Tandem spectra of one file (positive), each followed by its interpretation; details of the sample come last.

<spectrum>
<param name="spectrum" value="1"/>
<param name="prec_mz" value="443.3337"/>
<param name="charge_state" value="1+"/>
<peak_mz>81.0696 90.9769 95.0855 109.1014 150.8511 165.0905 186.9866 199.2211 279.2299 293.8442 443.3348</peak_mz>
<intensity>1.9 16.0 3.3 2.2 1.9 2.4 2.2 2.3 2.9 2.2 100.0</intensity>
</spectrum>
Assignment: Ion formula C23H48NaO6+; adduct and structure open. Another ion of the same compound would help confirm this. Retention 7.2 min.

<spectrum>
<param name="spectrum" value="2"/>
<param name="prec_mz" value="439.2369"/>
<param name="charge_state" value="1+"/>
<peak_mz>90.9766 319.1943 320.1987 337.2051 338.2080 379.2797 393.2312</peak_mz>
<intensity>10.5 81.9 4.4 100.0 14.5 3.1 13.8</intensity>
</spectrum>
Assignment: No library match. Formula candidates: C21H35N4O4S+, score 0.39. Losses from the precursor: CH2O2 to 393.2312. Retention 7.3 min.

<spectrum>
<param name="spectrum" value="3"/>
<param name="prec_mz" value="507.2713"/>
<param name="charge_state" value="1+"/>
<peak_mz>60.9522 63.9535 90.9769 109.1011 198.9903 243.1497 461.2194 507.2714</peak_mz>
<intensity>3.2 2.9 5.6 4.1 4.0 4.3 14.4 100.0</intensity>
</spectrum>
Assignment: Ion formula C29H40NaO6+; adduct and structure open. Another ion of the same compound would help confirm this. Retention 7.3 min.

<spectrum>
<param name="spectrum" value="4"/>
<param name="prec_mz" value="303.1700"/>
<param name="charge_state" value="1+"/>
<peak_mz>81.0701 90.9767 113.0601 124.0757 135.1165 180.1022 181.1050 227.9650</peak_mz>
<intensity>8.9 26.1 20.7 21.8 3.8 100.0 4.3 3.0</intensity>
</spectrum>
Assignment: Ion formula probably C17H23N2O3+. This spectrum alone may not be enough to confirm it. (p = 0.77). Retention 7.3 min.
Peaks: 81.0701 C6H9+ | 113.0601 C6H9O2+ | 124.0757 C7H10NO+ | 180.1022 C10H14NO2+

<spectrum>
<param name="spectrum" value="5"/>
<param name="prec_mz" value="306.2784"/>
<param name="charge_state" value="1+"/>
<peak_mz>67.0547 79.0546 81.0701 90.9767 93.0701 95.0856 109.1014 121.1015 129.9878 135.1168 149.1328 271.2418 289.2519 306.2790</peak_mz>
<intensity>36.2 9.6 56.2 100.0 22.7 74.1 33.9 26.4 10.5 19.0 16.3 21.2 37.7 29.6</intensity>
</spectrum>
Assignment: Ion formula C20H36NO+; adduct and structure open. (p = 0.96). Retention 7.4 min.
Peaks: 67.0547 C5H7+ | 79.0546 C6H7+ | 81.0701 C6H9+ | 93.0701 C7H9+ | 95.0856 C7H11+ | 109.1014 C8H13+ | 121.1015 C9H13+ | 135.1168 C10H15+ | 149.1328 C11H17+ | 271.2418 C20H31+ loss of H2O + NH3 | 289.2519 C20H33O+ loss of NH3 | 306.2790 precursor

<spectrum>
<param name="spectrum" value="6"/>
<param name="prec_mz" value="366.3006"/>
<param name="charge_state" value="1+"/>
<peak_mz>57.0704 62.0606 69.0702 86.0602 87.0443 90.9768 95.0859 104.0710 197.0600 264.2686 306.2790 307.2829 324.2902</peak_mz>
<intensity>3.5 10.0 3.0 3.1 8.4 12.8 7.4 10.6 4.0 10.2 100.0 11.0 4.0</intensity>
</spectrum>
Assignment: C22H40NO3+; most likely C22H39NO3 as [M+H]+. No structure assigned. (p = 0.82). Retention 7.5 min.
Candidates for C22H39NO3 [M+H]+, with the chance of each: CCCCCC=CCC=CCCCCCCCC(=O)NCCOC(C)=O (in silico) (0.22) | other (0.78)
Peaks: 62.0606 C2H8NO+ | 87.0443 C4H7O2+ | 95.0859 C7H11+ | 104.0710 C4H10NO2+ | 264.2686 C18H34N+ | 306.2790 C20H36NO+ loss of C2H4O2 | 324.2902 C20H38NO2+ loss of C2H2O

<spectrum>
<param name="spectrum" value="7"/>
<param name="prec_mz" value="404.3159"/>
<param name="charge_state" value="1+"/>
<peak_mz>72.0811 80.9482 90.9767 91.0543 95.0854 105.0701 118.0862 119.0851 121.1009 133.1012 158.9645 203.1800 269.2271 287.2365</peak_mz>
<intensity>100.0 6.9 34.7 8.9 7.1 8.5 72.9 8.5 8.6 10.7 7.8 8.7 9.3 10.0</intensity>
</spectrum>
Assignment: C25H42NO3+; most likely C25H41NO3 as [M+H]+. No structure assigned. (p = 0.90). Retention 7.5 min.
Peaks: 72.0811 C4H10N+ | 91.0543 C7H7+ | 95.0854 C7H11+ | 105.0701 C8H9+ | 118.0862 C5H12NO2+ | 119.0851 C9H11+ | 121.1009 C9H13+ | 133.1012 C10H13+ | 203.1800 C15H23+ | 269.2271 C20H29+ | 287.2365 C20H31O+

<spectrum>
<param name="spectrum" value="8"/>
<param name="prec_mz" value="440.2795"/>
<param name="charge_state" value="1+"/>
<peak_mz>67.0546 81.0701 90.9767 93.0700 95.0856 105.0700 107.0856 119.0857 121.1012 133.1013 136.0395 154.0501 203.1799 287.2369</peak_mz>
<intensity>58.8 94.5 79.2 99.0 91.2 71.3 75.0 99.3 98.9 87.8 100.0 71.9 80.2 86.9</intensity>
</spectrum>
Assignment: Probably FA 20:4 amide of 5-aminosalicylic acid, C27H37NO4, as [M+H]+. (p = 0.77). Retention 7.6 min.
Peaks: 67.0546 C5H7+ | 81.0701 C6H9+ | 93.0700 C7H9+ | 95.0856 C7H11+ | 105.0700 C8H9+ | 107.0856 C8H11+ | 119.0857 C9H11+ | 121.1012 C9H13+ | 133.1013 C10H13+ | 136.0395 C7H6NO2+ | 154.0501 C7H8NO3+ | 203.1799 C15H23+ | 287.2369 C20H31O+

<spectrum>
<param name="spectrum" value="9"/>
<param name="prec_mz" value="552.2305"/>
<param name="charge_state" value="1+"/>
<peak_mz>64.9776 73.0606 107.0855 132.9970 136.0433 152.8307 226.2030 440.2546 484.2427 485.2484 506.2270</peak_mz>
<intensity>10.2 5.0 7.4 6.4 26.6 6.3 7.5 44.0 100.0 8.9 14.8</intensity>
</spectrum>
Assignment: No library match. No formula scored well. Losses from the precursor: CH2O2 to 506.2270. By mass alone: 107.0855 C8H11+. Retention 7.6 min.

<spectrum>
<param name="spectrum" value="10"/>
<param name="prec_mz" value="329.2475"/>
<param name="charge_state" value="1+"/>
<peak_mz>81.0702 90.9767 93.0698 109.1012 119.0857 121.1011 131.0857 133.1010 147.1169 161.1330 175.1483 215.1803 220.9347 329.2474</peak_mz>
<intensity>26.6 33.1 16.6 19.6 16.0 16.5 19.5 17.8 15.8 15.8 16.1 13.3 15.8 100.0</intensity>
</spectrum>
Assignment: Ion formula C22H33O2+; adduct and structure open. (p = 1.00). Retention 7.6 min.
Peaks: 81.0702 C6H9+ | 93.0698 C7H9+ | 109.1012 C8H13+ | 119.0857 C9H11+ | 121.1011 C9H13+ | 131.0857 C10H11+ | 133.1010 C10H13+ | 147.1169 C11H15+ | 161.1330 C12H17+ | 175.1483 C13H19+ | 215.1803 C16H23+ | 329.2474 precursor

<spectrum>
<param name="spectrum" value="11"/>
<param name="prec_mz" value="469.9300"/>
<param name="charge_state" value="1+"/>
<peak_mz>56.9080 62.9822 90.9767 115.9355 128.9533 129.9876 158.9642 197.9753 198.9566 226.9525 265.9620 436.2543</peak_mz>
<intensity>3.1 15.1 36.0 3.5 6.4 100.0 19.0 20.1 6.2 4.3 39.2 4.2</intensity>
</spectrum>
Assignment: Reads as inorganic or metal-containing ion. (p = 0.80). Retention 7.6 min.

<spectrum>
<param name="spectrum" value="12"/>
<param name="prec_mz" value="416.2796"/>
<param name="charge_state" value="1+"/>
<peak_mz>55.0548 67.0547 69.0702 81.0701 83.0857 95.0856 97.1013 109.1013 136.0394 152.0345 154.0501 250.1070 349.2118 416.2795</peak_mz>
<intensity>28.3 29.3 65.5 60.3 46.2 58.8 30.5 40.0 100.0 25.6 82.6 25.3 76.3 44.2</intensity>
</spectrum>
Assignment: C25H38NO4+; most likely C25H37NO4 as [M+H]+. No structure assigned. (p = 0.89). Retention 7.6 min.
Peaks: 55.0548 C4H7+ | 67.0547 C5H7+ | 69.0702 C5H9+ | 81.0701 C6H9+ | 83.0857 C6H11+ | 95.0856 C7H11+ | 97.1013 C7H13+ | 109.1013 C8H13+ | 136.0394 C7H6NO2+ | 152.0345 C7H6NO3+ | 154.0501 C7H8NO3+ | 250.1070 C13H16NO4+ | 416.2795 precursor

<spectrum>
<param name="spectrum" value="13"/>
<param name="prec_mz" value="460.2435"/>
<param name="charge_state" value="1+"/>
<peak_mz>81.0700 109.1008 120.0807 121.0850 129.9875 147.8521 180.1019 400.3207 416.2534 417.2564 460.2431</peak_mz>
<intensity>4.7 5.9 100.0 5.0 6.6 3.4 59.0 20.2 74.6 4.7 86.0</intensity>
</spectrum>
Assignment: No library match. Formula candidates: C24H34N3O6+, score 0.44. Losses from the precursor: CO2 to 416.2534. By mass alone: 120.0807 C8H10N+, 109.1008 C8H13+. Commonly read as 120.0807 (phenylalanine immonium), though other structures fit. Retention 7.6 min.

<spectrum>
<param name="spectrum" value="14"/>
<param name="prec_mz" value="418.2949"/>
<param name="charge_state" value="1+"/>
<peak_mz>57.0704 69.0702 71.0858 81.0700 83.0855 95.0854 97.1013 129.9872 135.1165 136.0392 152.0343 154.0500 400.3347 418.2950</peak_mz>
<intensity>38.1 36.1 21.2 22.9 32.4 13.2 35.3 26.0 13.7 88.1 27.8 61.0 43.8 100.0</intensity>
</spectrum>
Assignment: A weak lead: FA 18:1 amide of 5-aminosalicylic acid, C25H39NO4, [M+H]+. (p = 0.52). Retention 8.0 min.
Peaks: 57.0704 C4H9+ | 69.0702 C5H9+ | 71.0858 C5H11+ | 81.0700 C6H9+ | 83.0855 C6H11+ | 95.0854 C7H11+ | 97.1013 C7H13+ | 135.1165 C10H15+ | 136.0392 C7H6NO2+ | 152.0343 C7H6NO3+ | 154.0500 C7H8NO3+ | 418.2950 precursor

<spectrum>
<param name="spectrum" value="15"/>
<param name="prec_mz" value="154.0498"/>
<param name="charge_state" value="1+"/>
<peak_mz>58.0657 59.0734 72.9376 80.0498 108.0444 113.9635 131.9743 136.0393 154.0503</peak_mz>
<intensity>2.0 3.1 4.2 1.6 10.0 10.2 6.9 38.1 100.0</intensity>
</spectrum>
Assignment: Tentatively 5-Aminosalicylic acid, Nc1ccc(O)c(C(=O)O)c1 or a related isomer (C7H7NO3, [M+H]+). (p = 0.64). Retention 8.2 min.
Candidates for C7H7NO3 [M+H]+, with the chance of each: 5-Aminosalicylic acid, Nc1ccc(O)c(C(=O)O)c1 (0.31) | 2-Amino-5-hydroxybenzoic acid, Nc1ccc(O)cc1C(=O)O (0.05) | other (0.64)
Peaks: 80.0498 C5H6N+ loss of C2H2O3 | 108.0444 C6H6NO+ loss of CH2O2 | 136.0393 C7H6NO2+ loss of H2O | 154.0503 precursor

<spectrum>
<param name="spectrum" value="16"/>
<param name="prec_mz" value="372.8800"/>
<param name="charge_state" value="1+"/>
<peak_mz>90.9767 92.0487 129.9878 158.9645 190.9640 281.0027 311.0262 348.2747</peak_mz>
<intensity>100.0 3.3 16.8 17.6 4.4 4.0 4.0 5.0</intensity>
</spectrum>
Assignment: Reads as inorganic or metal-containing ion. (p = 0.80). Retention 8.3 min.

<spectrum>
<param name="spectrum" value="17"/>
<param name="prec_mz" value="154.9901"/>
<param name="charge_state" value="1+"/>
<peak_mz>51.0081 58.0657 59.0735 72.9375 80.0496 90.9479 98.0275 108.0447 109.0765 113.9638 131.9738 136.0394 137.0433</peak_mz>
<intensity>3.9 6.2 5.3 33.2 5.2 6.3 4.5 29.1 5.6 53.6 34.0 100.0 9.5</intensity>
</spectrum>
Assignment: Reads as inorganic or metal-containing ion. A better scan would help confirm this. (p = 0.78). Retention 8.4 min.

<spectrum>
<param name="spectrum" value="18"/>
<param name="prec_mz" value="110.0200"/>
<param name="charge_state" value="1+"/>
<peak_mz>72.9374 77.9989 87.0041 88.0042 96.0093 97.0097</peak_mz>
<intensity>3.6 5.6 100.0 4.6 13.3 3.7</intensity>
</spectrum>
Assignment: Reads as magnesium adduct ion (MgC2H4N3O+). A better scan would help confirm this. (p = 0.90). Retention 8.7 min.

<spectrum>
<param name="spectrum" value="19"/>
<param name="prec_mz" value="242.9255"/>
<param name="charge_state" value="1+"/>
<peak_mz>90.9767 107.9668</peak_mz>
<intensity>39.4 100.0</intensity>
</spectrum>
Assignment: Reads as inorganic or metal-containing ion. (p = 0.80). Retention 8.9 min.

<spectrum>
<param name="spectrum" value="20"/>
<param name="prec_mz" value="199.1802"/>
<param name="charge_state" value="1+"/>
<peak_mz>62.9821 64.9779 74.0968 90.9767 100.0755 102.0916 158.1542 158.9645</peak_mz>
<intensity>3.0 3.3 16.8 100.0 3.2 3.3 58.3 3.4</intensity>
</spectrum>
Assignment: Ion formula probably C11H23N2O+. Some main peaks are unassigned, so the spectrum may be mixed. Retention 9.1 min.

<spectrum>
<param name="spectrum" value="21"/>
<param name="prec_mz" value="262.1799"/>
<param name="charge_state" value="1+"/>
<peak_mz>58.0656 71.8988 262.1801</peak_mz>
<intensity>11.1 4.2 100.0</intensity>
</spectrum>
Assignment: Ion formula C16H24NO2+; adduct and structure open. A better scan would help confirm this. (p = 0.95). Retention 9.1 min.
Peaks: 58.0656 C3H8N+ | 262.1801 precursor

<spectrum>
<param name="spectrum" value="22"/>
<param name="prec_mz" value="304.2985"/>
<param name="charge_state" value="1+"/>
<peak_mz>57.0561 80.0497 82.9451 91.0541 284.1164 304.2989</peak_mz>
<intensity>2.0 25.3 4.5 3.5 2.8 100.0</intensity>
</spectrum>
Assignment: Tentatively Cetylpyridinium, CCCCCCCCCCCCCCCC[n+]1ccccc1 or a related isomer (C21H38N, [M]+). (p = 0.52). Retention 11.8 min.
Candidates for C21H38N [M]+, with the chance of each: Cetylpyridinium, CCCCCCCCCCCCCCCC[n+]1ccccc1 (0.41) | other (0.59)
Peaks: 80.0497 C5H6N+ | 91.0541 C7H7+ | 304.2989 precursor

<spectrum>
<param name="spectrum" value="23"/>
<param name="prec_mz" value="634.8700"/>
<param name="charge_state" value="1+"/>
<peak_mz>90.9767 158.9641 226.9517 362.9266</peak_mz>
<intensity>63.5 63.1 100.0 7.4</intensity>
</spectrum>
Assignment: Reads as inorganic or metal-containing ion. (p = 0.80). Retention 11.8 min.

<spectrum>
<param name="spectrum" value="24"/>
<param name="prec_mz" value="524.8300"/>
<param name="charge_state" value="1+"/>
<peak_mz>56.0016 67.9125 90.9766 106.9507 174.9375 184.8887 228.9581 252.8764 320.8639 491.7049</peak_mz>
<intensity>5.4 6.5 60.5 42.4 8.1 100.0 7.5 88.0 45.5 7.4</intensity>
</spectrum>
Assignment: Reads as inorganic or metal-containing ion. (p = 0.80). Retention 11.9 min.

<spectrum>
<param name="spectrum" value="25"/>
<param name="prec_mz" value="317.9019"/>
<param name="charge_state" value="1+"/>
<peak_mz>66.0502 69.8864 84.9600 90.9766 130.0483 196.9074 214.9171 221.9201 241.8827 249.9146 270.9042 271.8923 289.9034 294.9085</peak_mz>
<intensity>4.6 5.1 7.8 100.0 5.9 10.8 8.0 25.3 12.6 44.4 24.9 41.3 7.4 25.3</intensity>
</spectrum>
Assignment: Reads as inorganic or metal-containing ion. (p = 0.80). Retention 11.9 min.

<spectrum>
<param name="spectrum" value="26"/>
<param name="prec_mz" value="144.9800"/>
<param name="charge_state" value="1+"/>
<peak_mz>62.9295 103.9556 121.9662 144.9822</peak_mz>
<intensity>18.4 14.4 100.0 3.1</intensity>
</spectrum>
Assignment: Reads as inorganic or metal-containing ion. A better scan would help confirm this. (p = 0.78). Retention 12.0 min.

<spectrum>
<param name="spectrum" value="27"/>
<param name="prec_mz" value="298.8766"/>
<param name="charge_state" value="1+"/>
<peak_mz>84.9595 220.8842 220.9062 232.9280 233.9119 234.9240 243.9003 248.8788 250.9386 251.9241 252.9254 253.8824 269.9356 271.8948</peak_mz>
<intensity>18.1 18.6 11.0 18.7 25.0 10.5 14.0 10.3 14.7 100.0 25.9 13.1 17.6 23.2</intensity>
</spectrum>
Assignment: Reads as inorganic or metal-containing ion. (p = 0.80). Retention 12.1 min.

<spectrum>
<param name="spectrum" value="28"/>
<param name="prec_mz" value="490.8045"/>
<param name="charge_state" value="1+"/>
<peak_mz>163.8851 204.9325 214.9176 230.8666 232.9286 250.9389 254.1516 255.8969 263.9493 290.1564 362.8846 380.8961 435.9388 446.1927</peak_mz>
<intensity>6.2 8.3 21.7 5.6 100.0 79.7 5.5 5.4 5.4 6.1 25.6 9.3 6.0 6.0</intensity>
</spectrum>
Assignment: Reads as inorganic or metal-containing ion. (p = 0.80). Retention 12.1 min.

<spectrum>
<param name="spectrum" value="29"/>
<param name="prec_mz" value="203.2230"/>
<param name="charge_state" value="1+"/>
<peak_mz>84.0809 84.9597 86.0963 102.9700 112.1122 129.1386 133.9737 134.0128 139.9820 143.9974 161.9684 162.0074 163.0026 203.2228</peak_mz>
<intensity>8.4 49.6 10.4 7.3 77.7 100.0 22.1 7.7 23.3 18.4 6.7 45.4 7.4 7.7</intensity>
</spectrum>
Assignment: [M+H]+ of C10H26N4, probably Spermine, NCCCNCCCCNCCCN. Some main peaks are unassigned, so the spectrum may be mixed. Retention 12.4 min.

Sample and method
Source: Homo sapiens
Acquired on: Q Exactive
Preparation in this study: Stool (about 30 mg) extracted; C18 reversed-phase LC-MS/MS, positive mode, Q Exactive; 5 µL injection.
This injection: clinical group: inflammatory bowel disease; method: C18 reversed-phase, positive mode, Q Exactive; material: feces
Data set: SEED - Hyperbaric
